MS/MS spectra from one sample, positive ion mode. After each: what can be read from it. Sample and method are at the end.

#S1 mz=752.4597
100.0761 <999> (C5H10NO+), 261.1598 <474> (C15H21N2O2+), 289.1546 <404> (C16H21N2O3+), 402.2387 <273> (C22H32N3O4+)
204.1597 <144> (C10H22NO3+), 116.1073 <141> (C6H14NO+), 86.0970 <91> (C5H12N+), 120.0810 <64> (C8H10N+)
351.2282 <41> (C19H31N2O4+), 521.3102 <24>, 233.1653 <22>, 154.1226 <22>
549.3051 <17>, 374.2435 <10>
Annotation: [M+H]+ of C41H61N5O8; a weak lead is CC(C)CC(NC(=O)C(Cc1ccccc1)NC(=O)C(CC(C)(C)C)NC(=O)C(CCc1ccccc1)NC(=O)CN1CCOCC1)C(=O)C(C)(O)CO or something close to it. Class: Carboxylic acids and derivatives. Retention 8.9 min.

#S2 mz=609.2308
549.2094 <999> (C29H34NaO9+ (loss of C2H4O2)), 427.1737 <539> (C22H28NaO7+), 609.2277 <478> (C31H38NaO11+ (precursor)), 367.1508 <426>
216.9711 <406>, 489.1889 <338> (C27H30NaO7+), 521.2128 <329>, 105.0339 <218> (C7H5O+)
303.3260 <110>, 459.1763 <86>, 395.9696 <61>, 339.1571 <54> (C19H24NaO4+)
62.9515 <50>, 524.4763 <49>, 96.9374 <48>, 475.7870 <47>
Annotation: Tentatively Baccatin III, CC(=O)OC1C(=O)C2(C)C(O)CC3OCC3(OC(C)=O)C2C(OC(=O)c2ccccc2)C2(O)CC(O)C(C)=C1C2(C)C (C31H38O11, [M+Na]+). Class: Prenol lipids. Retention 8.9 min.
Possible structures for C31H38O11 [M+Na]+ (probability): Baccatin III, CC(=O)OC1C(=O)C2(C)C(O)CC3OCC3(OC(C)=O)C2C(OC(=O)c2ccccc2)C2(O)CC(O)C(C)=C1C2(C)C, p=60% | CC(=O)OC1CC2(O)C(OC(=O)c3ccccc3)C3C4(OC(C)=O)COC4CC(O)C3(C)C(=O)C(O)C(=C1C)C2(C)C, p=12% | CC(=O)OC12COC1CC(O)C1(C)C(=O)C(O)C3=C(C)C(O)CC(OC(C)=O)(C(OC(=O)c4ccccc4)C21)C3(C)C, p=7% | other, p=21%

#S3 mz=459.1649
181.0495 <999> (C9H9O4+), 203.0702 <924> (C12H11O3+), 245.0811 <381> (C14H13O4+), 179.0701 <158> (C10H11O3+)
365.1371 <143>, 151.0757 <104> (C9H11O2+), 207.0652 <100> (C11H11O4+), 125.0601 <70> (C7H9O2+)
155.0704 <68> (C8H11O3+), 381.1345 <60> (C22H21O6+ (loss of C2H6O3)), 161.0237 <57> (C9H5O3+), 123.0441 <57> (C7H7O2+)
257.0812 <47> (C15H13O4+), 303.3322 <38>, 325.1419 <35>, 147.0806 <33>
351.0924 <32>, 353.1348 <28>, 193.0501 <27>, 400.1581 <26>
75.0750 <26>, 222.1886 <24>
Annotation: Ion formula probably C24H27O9+. Retention 8.9 min.

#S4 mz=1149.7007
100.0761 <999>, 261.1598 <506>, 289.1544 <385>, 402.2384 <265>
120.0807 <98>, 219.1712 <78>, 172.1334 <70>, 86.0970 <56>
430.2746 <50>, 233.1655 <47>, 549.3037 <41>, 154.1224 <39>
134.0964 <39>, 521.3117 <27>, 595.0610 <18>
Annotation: Low-mass fragments fit 172.1334 C9H18NO2+, 120.0807 C8H10N+, 100.0761 C5H10NO+, 86.0970 C5H12N+. Retention 9.0 min.

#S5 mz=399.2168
399.2166 <999> (C24H31O5+ (precursor)), 145.1012 <490> (C11H13+), 119.0857 <405> (C9H11+), 257.1902 <403> (C18H25O+)
143.0856 <378> (C11H11+), 239.1792 <359> (C18H23+), 151.0389 <347> (C8H7O3+), 131.0859 <336> (C10H11+)
147.1170 <317> (C11H15+), 157.1015 <286> (C12H13+), 105.0703 <265> (C8H9+), 93.0703 <263> (C7H9+)
363.1944 <259>, 81.0703 <249> (C6H9+), 171.1169 <246> (C13H15+), 335.2010 <245> (C23H27O2+ (loss of CH2O2 + H2O))
67.0548 <243> (C5H7+), 133.1013 <236> (C10H13+), 183.1169 <228> (C14H15+), 169.1012 <219> (C13H13+)
91.0548 <212> (C7H7+), 107.0860 <190> (C8H11+), 159.1169 <188> (C12H15+), 197.1325 <181> (C15H17+)
195.1168 <178> (C15H15+), 185.1327 <173> (C14H17+), 121.1015 <172> (C9H13+), 123.0442 <172> (C7H7O2+)
381.2058 <169> (C24H29O4+ (loss of H2O)), 129.0699 <168> (C10H9+), 79.0548 <165> (C6H7+), 345.1835 <157>
117.0702 <152> (C9H9+), 353.2116 <147> (C23H29O3+ (loss of CH2O2)), 155.0854 <144> (C12H11+), 181.1014 <141> (C14H13+)
Annotation: [M+H]+ of C24H30O5; a weak lead is Resibufagin, CC12CCC3C(CCC4CC(O)CCC43C=O)C13OC3CC2c1ccc(=O)oc1 or something close to it. Class: Steroids and steroid derivatives. Retention 9.0 min.
Possible structures for C24H30O5 [M+H]+ (probability): Resibufagin, CC12CCC3C(CCC4CC(O)CCC43C=O)C13OC3CC2c1ccc(=O)oc1, p=23% | CC12CCC(=O)CC1CCC1C2CC(O)C2(C)C(c3ccc(=O)oc3)CC3OC312, p=6% | CC12CCC3C(CCC4(O)CC(O)CCC34C=O)C1=CCC2c1ccc(=O)oc1, p=4% | other, p=67%

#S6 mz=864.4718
864.4717 <999> (C43H71NNaO15+ (precursor)), 622.3199 <221> (C30H49NNaO11+), 449.2135 <141> (C34H27N+•), 604.3078 <135>
431.2055 <119> (C22H32NaO7+), 109.0651 <118> (C7H9O+), 562.2995 <56> (C28H45NNaO9+), 83.0497 <41> (C5H7O+)
804.4539 <41> (C43H66NO13+ (loss of H5NaO2)), 819.4144 <39> (C41H64NaO15+ (loss of C2H7N)), 96.0494 <37>, 265.1415 <36> (C13H22NaO4+)
114.0919 <34> (C6H12NO+), 389.1931 <33> (C20H30NaO6+), 577.2664 <32> (C30H41O11+), 371.1840 <27> (C20H28NaO5+)
156.1018 <24> (C8H14NO2+), 98.0970 <24> (C6H12N+), 99.0809 <23> (C6H11O+), 174.1123 <23> (C8H16NO3+)
759.3847 <23>, 303.3088 <22>, 88.0761 <21> (C4H10NO+), 748.3920 <19>
71.0863 <18> (C5H11+), 438.2487 <18> (C23H36NO7+), 517.2421 <14> (C26H38NaO9+), 303.3467 <14>
544.2923 <14> (C30H42NO8+), 151.0732 <13> (C7H12NaO2+), 267.0848 <13> (C11H16NaO6+), 742.0706 <12>
449.2714 <12>, 503.2225 <11>, 85.0291 <10> (C4H5O2+), 196.0947 <10> (C8H15NNaO3+)
Annotation: [M+Na]+ of C43H71NO15; a weak lead is CCCCCC(=O)OC1C(C)OC(OC2C(C)OC(OC3C(CC=O)CC(C)C(O)C=CC=CCC(C)OC(=O)CC(OC(C)=O)C3OC)C(O)C2N(C)C)CC1(C)O or something close to it. Class: Carboxylic acids and derivatives. Retention 9.1 min.
Possible structures for C43H71NO15 [M+Na]+ (probability): COC1C(OC(C)=O)CC(=O)OC(C)CC=CC=CC(O)C(C)CC(CC=O)C1OC1OC(C)C(OC2CC(C)(O)C(OC(=O)CCC(C)C)C(C)O2)C(N(C)C)C1O, p=14% | CCCCCC(=O)OC1C(C)OC(OC2C(C)OC(OC3C(CC=O)CC(C)C(O)C=CC=CCC(C)OC(=O)CC(OC(C)=O)C3OC)C(O)C2N(C)C)CC1(C)O, p=13% | COC1C(OC(C)=O)CC(=O)OC(C)CC=CC=CC(O)C(C)CC(CC=O)C1OC1OC(C)C(OC2CC(C)(OC)C(OC(=O)CC(C)C)C(C)O2)C(N(C)C)C1O, p=10% | other, p=63%

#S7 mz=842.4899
109.0651 <999> (C7H9O+), 174.1125 <420> (C8H16NO3+), 83.0497 <240> (C5H7O+), 99.0809 <113> (C6H11O+)
88.0762 <80> (C4H10NO+), 71.0862 <77> (C5H11+), 243.1592 <59> (C13H23O4+), 116.0710 <52> (C5H10NO2+)
156.1020 <48> (C8H14NO2+), 98.0969 <46> (C6H12N+), 81.0705 <44> (C6H9+), 58.0658 <25>
79.0548 <24>, 132.1020 <24>, 114.0913 <24>, 87.0446 <22>
100.0763 <19>, 84.0813 <17>, 199.1328 <17>, 115.0996 <16>
127.0754 <15>, 101.0838 <15>, 81.0340 <15>
Annotation: [M+H]+ of C43H71NO15; a weak lead is CCCCCC(=O)OC1C(C)OC(OC2C(C)OC(OC3C(CC=O)CC(C)C(O)C=CC=CCC(C)OC(=O)CC(OC(C)=O)C3OC)C(O)C2N(C)C)CC1(C)O or something close to it. Class: Carboxylic acids and derivatives. Retention 9.1 min.
Possible structures for C43H71NO15 [M+H]+ (probability): CCCCCC(=O)OC1C(C)OC(OC2C(C)OC(OC3C(CC=O)CC(C)C(O)C=CC=CCC(C)OC(=O)CC(OC(C)=O)C3OC)C(O)C2N(C)C)CC1(C)O, p=16% | COC1C(OC(C)=O)CC(=O)OC(C)CC=CC=CC(O)C(C)CC(CC=O)C1OC1OC(C)C(OC2CC(C)(O)C(OC(=O)CCC(C)C)C(C)O2)C(N(C)C)C1O, p=10% | CCC(=O)OC1CC(=O)OC(C)CC=CC=CC(O)C(C)CC(CC=O)C(OC2OC(C)C(OC3CC(C)(O)C(OC(=O)CC(C)C)C(C)O3)C(N(C)C)C2O)C1OC, p=3% | other, p=71%

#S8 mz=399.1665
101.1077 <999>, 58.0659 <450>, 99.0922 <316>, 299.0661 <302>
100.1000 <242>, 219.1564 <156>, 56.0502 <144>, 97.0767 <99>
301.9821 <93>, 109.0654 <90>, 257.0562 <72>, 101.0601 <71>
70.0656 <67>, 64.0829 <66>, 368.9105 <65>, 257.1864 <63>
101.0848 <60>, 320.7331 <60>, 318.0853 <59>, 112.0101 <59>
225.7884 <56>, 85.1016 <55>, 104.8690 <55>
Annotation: Low-mass fragments fit 109.0654 C7H9O+, 101.1077 C5H13N2+, 101.0601 C5H9O2+, 99.0922 C5H11N2+, 85.1016 C6H13+, 70.0656 C4H8N+. Retention 9.2 min.

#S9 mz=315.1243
171.0554 <999> (C10H7N2O+), 145.0762 <107> (C9H9N2+), 315.1238 <104> (C19H15N4O+ (precursor)), 269.1536 <58>
241.1591 <33>, 303.3300 <13>, 287.1656 <13>, 269.1830 <11>
Annotation: Ion C19H15N4O+, likely [M+H]+ of C19H14N4O; structure open. Retention 9.3 min.
Possible structures for C19H14N4O [M+H]+ (probability): 1,3-di(quinolin-6-yl)urea, O=C(Nc1ccc2ncccc2c1)Nc1ccc2ncccc2c1, p=27% | 1,3-di(quinolin-8-yl)urea, O=C(Nc1cccc2cccnc12)Nc1cccc2cccnc12, p=7% | 1,3-di(isoquinolin-5-yl)urea, O=C(Nc1cccc2cnccc12)Nc1cccc2cnccc12, p=4% | 1,3-di(quinolin-5-yl)urea, O=C(Nc1cccc2ncccc12)Nc1cccc2ncccc12, p=3% | other, p=59%

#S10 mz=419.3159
149.0235 <999> (C8H5O3+), 71.0861 <972> (C5H11+), 57.0706 <533> (C4H9+), 85.1017 <462> (C6H13+)
303.3280 <94>, 99.0920 <46>, 341.2303 <46>, 242.8201 <46>
53.9440 <45>, 331.6745 <43>, 120.9059 <43>
Annotation: Ion C26H43O4+, likely [M+H]+ of C26H42O4; structure open. Retention 9.3 min.
Possible structures for C26H42O4 [M+H]+ (probability): Diisononyl phthalate, CC(C)CCCCCCOC(=O)c1ccccc1C(=O)OCCCCCCC(C)C, p=30% | Bis(3,5,5-trimethylhexyl) phthalate, CC(CCOC(=O)c1ccccc1C(=O)OCCC(C)CC(C)(C)C)CC(C)(C)C, p=5% | bis(2,4-dimethylheptyl) benzene-1,2-dicarboxylate, CCCC(C)CC(C)COC(=O)c1ccccc1C(=O)OCC(C)CC(C)CCC, p=3% | other, p=62%

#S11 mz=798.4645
109.0651 <999> (C7H9O+), 174.1126 <386> (C8H16NO3+), 83.0496 <234> (C5H7O+), 99.0809 <126> (C6H11O+)
218.8245 <84>, 71.0860 <83> (C5H11+), 88.0761 <59> (C4H10NO+), 81.0702 <51> (C6H9+)
116.0708 <41> (C5H10NO2+), 98.0965 <38>, 657.4534 <29>, 303.3139 <28>
243.1595 <28>, 84.0809 <27>, 156.1030 <27>, 79.0545 <25>
258.3222 <24>, 62.0945 <24>, 199.1350 <22>
Annotation: [M+H]+ of C41H67NO14; a weak lead is CCC(=O)OC1CC(=O)OC(C)CC=CC=CC(O)C(C)CC(CC=O)C(OC2OC(C)C(OC3CC(C)(O)C(OC(=O)CC)C(C)O3)C(N(C)C)C2O)C1C or something close to it. Retention 9.4 min.

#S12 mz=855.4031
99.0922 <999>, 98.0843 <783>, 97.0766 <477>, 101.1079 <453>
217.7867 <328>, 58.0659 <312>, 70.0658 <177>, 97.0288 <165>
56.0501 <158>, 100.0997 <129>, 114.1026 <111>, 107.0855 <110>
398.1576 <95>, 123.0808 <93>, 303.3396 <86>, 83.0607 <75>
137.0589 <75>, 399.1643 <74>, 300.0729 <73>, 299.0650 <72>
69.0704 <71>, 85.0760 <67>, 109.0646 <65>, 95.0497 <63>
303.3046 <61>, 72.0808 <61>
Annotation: Low-mass fragments fit 123.0808 C8H11O+, 114.1026 C5H12N3+, 109.0646 C7H9O+, 107.0855 C8H11+, 101.1079 C5H13N2+, 99.0922 C5H11N2+, 97.0766 C5H9N2+, 97.0288 C5H5O2+, 95.0497 C6H7O+, 85.0760 C4H9N2+, 83.0607 C4H7N2+, 72.0808 C4H10N+, 69.0704 C5H9+. Retention 9.4 min.

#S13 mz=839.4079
99.0921 <999> (C5H11N2+), 101.1078 <663> (C5H13N2+), 453.1772 <270>, 97.0764 <203> (C5H9N2+)
58.0658 <164> (C3H8N+), 70.0658 <140> (C4H8N+), 56.0502 <138> (C3H6N+), 353.0771 <131> (C18H13N2O6+)
435.1659 <78>, 98.0843 <78>, 100.1001 <54>, 299.0661 <50> (C15H11N2O5+)
107.0859 <47> (C8H11+), 72.0813 <46> (C4H10N+), 399.1661 <41>, 114.1027 <39>
95.0495 <37>, 109.0652 <36>, 123.0806 <34>, 95.0859 <33>
137.0600 <33>, 325.0828 <31>, 807.3727 <30>, 97.0653 <27>
338.0525 <24>, 135.0808 <24>, 111.0806 <22>, 161.0963 <22>
179.1069 <20>, 84.0689 <20>, 105.0701 <20>, 167.0708 <20>
121.1015 <20>, 93.0702 <19>, 147.1176 <19>, 303.3163 <18>
Annotation: [M+H]+ of C43H58N4O13; a weak lead is COC1C=COC2(C)Oc3c(C)c(O)c4c(O)c(c(C=NN5CCN(C)CC5)c(O)c4c3C2=O)NC(=O)C(C)=CC=CC(CO)C(O)C(C)C(O)C(C)C(OC(C)=O)C1C or something close to it. Retention 9.4 min.
Possible structures for C43H58N4O13 [M+H]+ (probability): COC1C=COC2(C)Oc3c(C)c(O)c4c(O)c(c(C=NN5CCN(C)CC5)c(O)c4c3C2=O)NC(=O)C(C)=CC=CC(C)(O)C(O)C(C)C(O)C(C)C(OC(C)=O)C1C, p=9% | COC1C=COC2(C)Oc3c(C)c(O)c4c(O)c(c(C=NN5CCN(C)CC5)c(O)c4c3C2=O)NC(=O)C2(C)OC2C=CC(C)C(O)C(C)C(O)C(C)C(OC(C)=O)C1C, p=7% | COC1C=COC2(C)Oc3c(C)c(O)c4c(O)c(c(C=NN5CCN(C)CC5)c(O)c4c3C2=O)NC(=O)C(C)=CC2OC2C(C)C(O)C(C)C(O)C(C)C(OC(C)=O)C1C, p=6% | COC1C=COC2(C)Oc3c(C)c(O)c4c(O)c(c(C=NN5CCN(C)CC5)c(O)c4c3C2=O)NC(=O)C(C)=CC=CC(CO)C(O)C(C)C(O)C(C)C(OC(C)=O)C1C, p=5% | COC1C=COC2(C)Oc3c(C)c(O)c4c(O)c(c(C=NN5CCN(C)CC5)c(O)c4c3C2=O)NC(=O)C(C)=CC=CC(C)C(O)C(C)C(O)C(C)C(OC(C)=O)C1(C)O, p=5% | other, p=68%

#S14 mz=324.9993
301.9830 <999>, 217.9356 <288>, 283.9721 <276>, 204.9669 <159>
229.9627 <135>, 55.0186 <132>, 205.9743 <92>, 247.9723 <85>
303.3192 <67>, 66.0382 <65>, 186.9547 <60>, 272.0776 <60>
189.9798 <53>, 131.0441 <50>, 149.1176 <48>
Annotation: Likely inorganic or metal-containing ion. Retention 9.4 min.

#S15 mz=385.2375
385.2372 <999> (C24H33O4+ (precursor)), 145.1016 <171> (C11H13+), 69.0342 <104> (C4H5O+), 218.8982 <99>
147.1172 <95> (C11H15+), 105.0700 <95> (C8H9+), 367.2282 <94> (C24H31O3+ (loss of H2O)), 119.0855 <93> (C9H11+)
267.0066 <88>, 253.1949 <86> (C19H25+), 143.0852 <81> (C11H11+), 349.2162 <78> (C24H29O2+ (loss of 2 H2O))
218.8736 <76>, 107.0865 <68> (C8H11+), 95.0857 <67> (C7H11+), 213.1637 <66> (C16H21+)
335.0302 <61>, 133.1010 <59> (C10H13+), 107.0493 <56> (C7H7O+), 171.1162 <55> (C13H15+)
157.1013 <54> (C12H13+), 81.0706 <51> (C6H9+), 93.0711 <49>, 91.0546 <48> (C7H7+)
303.2999 <48>, 131.0861 <46> (C10H11+), 159.1169 <42> (C12H15+)
Annotation: Ion C24H33O4+, likely [M+H]+ of C24H32O4; structure open. Retention 9.5 min.
Possible structures for C24H32O4 [M+H]+ (probability): Resibufogenin, CC12CCC(O)CC1CCC1C2CCC2(C)C(c3ccc(=O)oc3)CC3OC312, p=7% | Scillarenin, CC12CCC(O)C=C1CCC1C2CCC2(C)C(c3ccc(=O)oc3)CCC12O, p=5% | CC12C=CC(O)CC1CCC1C2CCC2(C)C1CC(O)C2c1ccc(=O)oc1 (in silico), p=4% | other, p=84%

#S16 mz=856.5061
109.0651 <999> (C7H9O+), 174.1127 <437> (C8H16NO3+), 83.0498 <272> (C5H7O+), 95.0857 <141> (C7H11+)
156.1022 <70> (C8H14NO2+), 98.0968 <69> (C6H12N+), 88.0761 <65> (C4H10NO+), 99.0920 <56>
116.0705 <51> (C5H10NO2+), 362.0511 <51> (C16H12NO9+), 81.0706 <46> (C6H9+), 99.0812 <45> (C6H11O+)
113.0967 <44> (C7H13O+)
Annotation: [M+H]+ of C44H73NO15; a weak lead is CCCC(=O)OC1CC(=O)OC(C)CC=CC=CC(O)C(C)CC(CC=O)C(OC2OC(C)C(OC3CC(C)(O)C(OC(=O)CC(C)C)C(C)O3)C(N(C)C)C2O)C1OC or something close to it. Retention 9.6 min.

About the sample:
Acquired on: Q Exactive HF
Preparation in this study: Mixture of known natural product standards analysed on a Q Exactive HF with DDA MS/MS or all-ion fragmentation.
Run type: standard
Method: data dependent acquisition MS/MS (DDA), Q Exactive HF
Material: mixture of known natural products
Data set: DDA MS/MS and AIF of a mixture of known Natural Products.
